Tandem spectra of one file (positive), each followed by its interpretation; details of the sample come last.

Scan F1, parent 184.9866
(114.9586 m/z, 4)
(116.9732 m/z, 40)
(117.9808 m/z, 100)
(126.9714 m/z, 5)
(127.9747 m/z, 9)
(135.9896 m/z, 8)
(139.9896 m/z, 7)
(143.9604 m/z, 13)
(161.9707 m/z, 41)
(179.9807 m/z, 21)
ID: Likely inorganic or metal-containing ion. Elutes at 618 s.

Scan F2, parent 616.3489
(171.0032 m/z, 5)
(195.1216 m/z, 6)
(207.0086 m/z, 4)
(225.0187 m/z, 5)
(243.0294 m/z, 20)
(268.0600 m/z, 6) C8H15NO7P+
(286.0700 m/z, 100) C8H17NO8P+
(287.0721 m/z, 6)
(598.3441 m/z, 5)
(616.3497 m/z, 12) C27H55NO12P+ (precursor)
ID: Likely formula C27H54NO12P ([M+H]+, ion C27H55NO12P+). Elutes at 605 s.

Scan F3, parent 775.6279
(135.1165 m/z, 2)
(227.2007 m/z, 95)
(228.2049 m/z, 11)
(229.2034 m/z, 2)
(255.2325 m/z, 99) C16H31O2+
(256.2376 m/z, 18)
(283.2639 m/z, 100) C18H35O2+
(284.2652 m/z, 13)
(311.2950 m/z, 98) C20H39O2+
(312.2989 m/z, 18)
ID: Best ion formula, uncertain: C44H87O10+. This ion alone may not settle the call. Elutes at 563 s.

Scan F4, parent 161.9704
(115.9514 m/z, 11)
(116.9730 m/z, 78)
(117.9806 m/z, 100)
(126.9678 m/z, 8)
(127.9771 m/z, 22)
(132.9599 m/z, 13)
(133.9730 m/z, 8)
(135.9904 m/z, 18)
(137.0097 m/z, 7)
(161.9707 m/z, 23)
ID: Likely inorganic or metal-containing ion. Elutes at 615 s.

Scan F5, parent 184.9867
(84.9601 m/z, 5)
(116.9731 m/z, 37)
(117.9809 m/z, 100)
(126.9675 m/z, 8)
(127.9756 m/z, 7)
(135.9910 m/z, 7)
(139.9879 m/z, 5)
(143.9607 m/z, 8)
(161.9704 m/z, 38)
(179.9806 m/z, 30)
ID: Likely inorganic or metal-containing ion. Elutes at 619 s.

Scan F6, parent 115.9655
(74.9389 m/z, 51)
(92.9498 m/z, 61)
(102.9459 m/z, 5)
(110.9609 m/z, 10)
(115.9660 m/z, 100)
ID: Likely inorganic or metal-containing ion. Elutes at 613 s.

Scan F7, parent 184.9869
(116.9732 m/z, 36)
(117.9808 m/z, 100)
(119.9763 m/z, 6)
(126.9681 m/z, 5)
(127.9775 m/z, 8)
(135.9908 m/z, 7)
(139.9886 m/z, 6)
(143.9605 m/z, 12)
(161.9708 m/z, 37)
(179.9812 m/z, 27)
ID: Likely inorganic or metal-containing ion. Elutes at 616 s.

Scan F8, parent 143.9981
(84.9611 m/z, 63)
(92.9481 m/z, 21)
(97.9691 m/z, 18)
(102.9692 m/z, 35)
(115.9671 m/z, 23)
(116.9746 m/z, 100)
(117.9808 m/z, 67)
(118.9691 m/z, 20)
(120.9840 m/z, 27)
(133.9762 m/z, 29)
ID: Likely inorganic or metal-containing ion. Elutes at 620 s.

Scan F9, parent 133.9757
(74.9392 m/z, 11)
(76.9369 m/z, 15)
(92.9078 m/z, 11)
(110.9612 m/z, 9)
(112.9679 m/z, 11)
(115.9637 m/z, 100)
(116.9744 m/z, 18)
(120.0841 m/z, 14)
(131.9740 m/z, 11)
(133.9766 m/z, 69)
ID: Likely inorganic or metal-containing ion. Elutes at 614 s.

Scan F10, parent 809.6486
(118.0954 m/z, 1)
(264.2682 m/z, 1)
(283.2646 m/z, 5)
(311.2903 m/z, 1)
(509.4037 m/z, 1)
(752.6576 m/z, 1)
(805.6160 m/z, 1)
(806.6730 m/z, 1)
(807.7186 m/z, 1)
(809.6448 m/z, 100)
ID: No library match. No formula scored well. Elutes at 565 s.

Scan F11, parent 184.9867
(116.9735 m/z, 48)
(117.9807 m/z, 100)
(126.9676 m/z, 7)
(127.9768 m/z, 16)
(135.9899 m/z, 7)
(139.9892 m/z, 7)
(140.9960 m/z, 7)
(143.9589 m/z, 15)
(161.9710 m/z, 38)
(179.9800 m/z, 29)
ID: Likely inorganic or metal-containing ion. Elutes at 614 s.

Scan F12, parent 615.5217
(199.1693 m/z, 5)
(227.2022 m/z, 91) C14H27O2+
(228.2075 m/z, 9)
(255.2333 m/z, 64) C16H31O2+
(256.2368 m/z, 12)
(283.2643 m/z, 100) C18H35O2+
(284.2660 m/z, 16)
(331.2519 m/z, 4)
(612.4856 m/z, 4)
(613.5976 m/z, 4)
ID: Best ion formula, uncertain: C36H71O7+. Elutes at 558 s.
Possible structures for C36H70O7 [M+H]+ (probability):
CCCCCCCCCCCCCCCC(=O)OCCOCCOCCOCCOC(=O)CCCCCCCCCCC: 0.43
none of these: 0.57

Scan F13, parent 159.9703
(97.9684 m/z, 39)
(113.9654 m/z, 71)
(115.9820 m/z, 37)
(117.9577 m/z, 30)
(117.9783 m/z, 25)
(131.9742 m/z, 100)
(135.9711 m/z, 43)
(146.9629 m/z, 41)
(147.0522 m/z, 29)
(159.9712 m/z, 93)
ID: Best ion formula, uncertain: C4H2NO4S+. Elutes at 619 s.

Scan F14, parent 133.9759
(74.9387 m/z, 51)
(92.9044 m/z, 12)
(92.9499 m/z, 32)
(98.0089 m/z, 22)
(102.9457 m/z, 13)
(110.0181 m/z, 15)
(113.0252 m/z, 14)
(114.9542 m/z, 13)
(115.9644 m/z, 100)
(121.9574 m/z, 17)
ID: Likely inorganic or metal-containing ion. Elutes at 616 s.

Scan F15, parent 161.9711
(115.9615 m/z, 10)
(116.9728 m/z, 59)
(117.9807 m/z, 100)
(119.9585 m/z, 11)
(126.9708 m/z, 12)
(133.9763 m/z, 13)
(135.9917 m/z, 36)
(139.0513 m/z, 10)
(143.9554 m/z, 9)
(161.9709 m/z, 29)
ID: Likely inorganic or metal-containing ion. Elutes at 616 s.

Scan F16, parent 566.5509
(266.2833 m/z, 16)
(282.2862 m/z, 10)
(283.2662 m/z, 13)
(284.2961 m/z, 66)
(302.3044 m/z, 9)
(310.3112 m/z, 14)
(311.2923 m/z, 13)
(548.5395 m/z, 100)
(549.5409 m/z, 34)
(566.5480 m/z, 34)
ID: The ion is C36H72NO3+. This scan alone may not settle the call. Elutes at 563 s.

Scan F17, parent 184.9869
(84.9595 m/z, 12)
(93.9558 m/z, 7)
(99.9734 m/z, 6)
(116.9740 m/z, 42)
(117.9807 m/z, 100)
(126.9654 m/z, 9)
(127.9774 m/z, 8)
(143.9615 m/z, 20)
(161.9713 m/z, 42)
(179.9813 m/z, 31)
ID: Likely inorganic or metal-containing ion. Elutes at 620 s.

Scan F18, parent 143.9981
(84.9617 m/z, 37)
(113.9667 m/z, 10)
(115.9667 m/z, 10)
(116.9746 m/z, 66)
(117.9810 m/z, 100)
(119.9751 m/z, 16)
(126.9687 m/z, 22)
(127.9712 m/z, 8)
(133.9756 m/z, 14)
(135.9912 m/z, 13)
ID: Likely inorganic or metal-containing ion. Elutes at 618 s.

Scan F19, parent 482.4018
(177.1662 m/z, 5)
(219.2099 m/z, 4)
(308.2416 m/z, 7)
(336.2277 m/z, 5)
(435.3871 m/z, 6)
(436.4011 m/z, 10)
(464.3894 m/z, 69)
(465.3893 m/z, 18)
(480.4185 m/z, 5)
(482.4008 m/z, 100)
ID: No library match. Formula candidates: C32H52NO2+ 0.87. Top candidate: [M+H]+ of C32H51NO2. Elutes at 595 s.

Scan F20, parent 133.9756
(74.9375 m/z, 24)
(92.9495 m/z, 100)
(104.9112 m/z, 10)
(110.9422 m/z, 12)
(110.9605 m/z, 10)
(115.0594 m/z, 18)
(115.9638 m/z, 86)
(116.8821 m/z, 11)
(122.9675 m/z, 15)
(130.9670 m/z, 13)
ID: Likely inorganic or metal-containing ion. Elutes at 615 s.

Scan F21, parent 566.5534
(81.0704 m/z, 15) C6H9+
(95.0880 m/z, 15)
(254.2794 m/z, 15)
(266.2878 m/z, 17)
(284.2974 m/z, 68) C18H38NO+
(302.3023 m/z, 26)
(530.5223 m/z, 17)
(548.5413 m/z, 100) C36H70NO2+ loss of H2O
(549.5539 m/z, 29)
(566.5507 m/z, 53) C36H72NO3+ (precursor)
ID: Probably Cer 36:1;O2, C36H71NO3, as [M+H]+. Elutes at 563 s.

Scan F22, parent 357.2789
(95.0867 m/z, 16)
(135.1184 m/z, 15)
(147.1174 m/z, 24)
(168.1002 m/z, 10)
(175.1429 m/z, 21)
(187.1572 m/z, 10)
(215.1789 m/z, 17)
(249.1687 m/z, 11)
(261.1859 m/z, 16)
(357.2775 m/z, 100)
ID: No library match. No formula scored well. Low-mass fragments fit 147.1174 C11H15+, 135.1184 C10H15+, 95.0867 C7H11+. Elutes at 571 s.

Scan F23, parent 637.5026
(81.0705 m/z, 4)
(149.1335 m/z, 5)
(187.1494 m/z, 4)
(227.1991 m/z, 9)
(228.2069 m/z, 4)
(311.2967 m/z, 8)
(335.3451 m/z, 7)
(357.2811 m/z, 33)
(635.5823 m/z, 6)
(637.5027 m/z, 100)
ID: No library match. No formula scored well. Low-mass fragments fit 149.1335 C11H17+, 81.0705 C6H9+. Elutes at 558 s.

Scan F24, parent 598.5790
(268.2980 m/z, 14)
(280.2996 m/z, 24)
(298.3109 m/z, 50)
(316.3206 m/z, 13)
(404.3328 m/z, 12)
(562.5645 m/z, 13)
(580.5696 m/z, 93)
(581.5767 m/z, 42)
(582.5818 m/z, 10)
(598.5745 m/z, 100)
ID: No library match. Formula candidates: C37H76NO4+ 0.92. Top candidate: [M+H]+ of C37H75NO4. Under C37H76NO4+: peaks explained: 580.5696 C37H74NO3+, 298.3109 C19H40NO+. Mass differences fit H2O to 580.5696. Elutes at 563 s.

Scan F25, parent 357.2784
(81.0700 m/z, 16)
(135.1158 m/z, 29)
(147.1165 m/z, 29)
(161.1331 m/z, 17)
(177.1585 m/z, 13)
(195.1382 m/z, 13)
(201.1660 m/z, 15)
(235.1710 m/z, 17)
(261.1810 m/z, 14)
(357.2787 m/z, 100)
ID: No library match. No formula scored well. Low-mass fragments fit 161.1331 C12H17+, 81.0700 C6H9+. Elutes at 570 s.

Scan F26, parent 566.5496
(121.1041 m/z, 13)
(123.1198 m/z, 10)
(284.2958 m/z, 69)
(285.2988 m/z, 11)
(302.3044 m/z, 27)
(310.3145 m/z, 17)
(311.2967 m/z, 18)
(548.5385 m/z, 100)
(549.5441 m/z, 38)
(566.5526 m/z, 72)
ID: Best ion formula, uncertain: C36H72NO3+. Elutes at 562 s.

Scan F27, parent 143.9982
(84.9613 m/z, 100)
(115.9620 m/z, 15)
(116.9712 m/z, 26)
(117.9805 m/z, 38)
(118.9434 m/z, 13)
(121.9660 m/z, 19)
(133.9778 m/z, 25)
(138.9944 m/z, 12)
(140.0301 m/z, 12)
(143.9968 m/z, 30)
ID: Likely inorganic or metal-containing ion. Elutes at 620 s.

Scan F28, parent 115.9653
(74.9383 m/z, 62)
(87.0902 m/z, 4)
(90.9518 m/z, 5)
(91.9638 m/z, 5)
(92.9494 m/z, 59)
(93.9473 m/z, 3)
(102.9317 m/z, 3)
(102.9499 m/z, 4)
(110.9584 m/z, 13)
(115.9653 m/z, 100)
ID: Likely inorganic or metal-containing ion. Elutes at 614 s.

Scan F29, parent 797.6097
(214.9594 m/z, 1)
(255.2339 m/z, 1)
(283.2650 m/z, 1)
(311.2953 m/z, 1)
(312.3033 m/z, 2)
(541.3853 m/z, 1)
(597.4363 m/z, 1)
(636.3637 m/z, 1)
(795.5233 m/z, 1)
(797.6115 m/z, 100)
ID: Best ion formula, uncertain: C44H86NaO10+. This ion alone may not settle the call. Elutes at 565 s.

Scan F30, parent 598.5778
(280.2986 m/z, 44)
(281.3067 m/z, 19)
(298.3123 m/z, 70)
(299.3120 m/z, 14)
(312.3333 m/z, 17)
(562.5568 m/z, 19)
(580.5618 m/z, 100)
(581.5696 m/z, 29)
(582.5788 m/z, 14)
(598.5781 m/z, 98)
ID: The ion is C37H76NO4+. Elutes at 564 s.

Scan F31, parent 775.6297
(133.1080 m/z, 5)
(227.2015 m/z, 100) C14H27O2+
(228.2061 m/z, 15)
(255.2326 m/z, 23) C16H31O2+
(256.2235 m/z, 5)
(283.2641 m/z, 31) C18H35O2+
(284.2628 m/z, 9)
(311.2930 m/z, 79)
(312.2958 m/z, 12)
(772.4874 m/z, 5)
ID: Best ion formula, uncertain: C44H87O10+. This ion alone may not settle the call. Elutes at 565 s.

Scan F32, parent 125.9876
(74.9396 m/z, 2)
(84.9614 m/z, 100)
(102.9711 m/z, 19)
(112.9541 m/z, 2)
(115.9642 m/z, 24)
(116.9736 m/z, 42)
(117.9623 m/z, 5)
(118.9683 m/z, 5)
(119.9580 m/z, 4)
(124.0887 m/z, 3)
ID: Likely inorganic or metal-containing ion. Elutes at 618 s.

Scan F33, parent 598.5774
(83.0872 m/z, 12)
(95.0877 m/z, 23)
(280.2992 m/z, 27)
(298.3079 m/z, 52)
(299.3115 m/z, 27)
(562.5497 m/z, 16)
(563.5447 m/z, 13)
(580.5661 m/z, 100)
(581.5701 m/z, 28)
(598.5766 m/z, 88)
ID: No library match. No formula scored well. Elutes at 563 s.

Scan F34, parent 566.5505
(83.0871 m/z, 13) C6H11+
(254.2893 m/z, 10)
(262.2542 m/z, 10) C18H32N+
(266.3072 m/z, 9)
(282.2795 m/z, 9) C18H36NO+
(284.2950 m/z, 61)
(311.2950 m/z, 31) C20H39O2+
(548.5432 m/z, 100) C36H70NO2+ loss of H2O
(549.5418 m/z, 43)
(566.5480 m/z, 16) C36H72NO3+ (precursor)
ID: Likely formula C36H71NO3 ([M+H]+, ion C36H72NO3+). Class: Sphingolipids. Elutes at 564 s.

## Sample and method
Source: Homo sapiens
Mass spectrometer: maXis
Material: feces (swab extract)
Extract: 90% ethanol-water
Dataset: AMG Veg 500 09222016
Repository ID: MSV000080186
